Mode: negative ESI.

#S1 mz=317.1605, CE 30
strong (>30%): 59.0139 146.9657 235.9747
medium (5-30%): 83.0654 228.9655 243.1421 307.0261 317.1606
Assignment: Tentative composition C15H25O7-. This scan alone may not settle the call. Much of the strong signal is not assigned to this ion. Eluted at 22.8 min.

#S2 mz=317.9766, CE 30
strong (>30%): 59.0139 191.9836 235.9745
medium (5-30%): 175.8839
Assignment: Likely salt cluster ion: C6H11NO8PNaK-. This scan alone may not settle the call. (p = 0.93). Eluted at 22.8 min.

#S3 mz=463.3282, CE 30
strong (>30%): 59.0139 [C2H3O2-] 283.2648 [C18H35O2-]
medium (5-30%): 52.9922 111.9384 121.0302 [C7H5O2-] 127.8947 321.8681 361.8616
Assignment: Tentative composition C24H47O8-. Another ion of the same compound would help confirm this. (p = 0.50) The spectrum may be mixed. Eluted at 22.8 min.

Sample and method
Sample origin: Caenorhabditis elegans
Mass spectrometer: Thermo Orbitrap ID-X Tribrid
Study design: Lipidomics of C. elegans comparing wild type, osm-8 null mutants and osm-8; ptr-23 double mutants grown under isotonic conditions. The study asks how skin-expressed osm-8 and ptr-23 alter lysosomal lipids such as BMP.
Genotype: osm-8(dr170) mutant
Material: whole worms (day 1 adults)
Time: day 1 adult
Method: negative mode lipidomics, C18
Medium: NGM plates with OP50, 51 mM NaCl
Title: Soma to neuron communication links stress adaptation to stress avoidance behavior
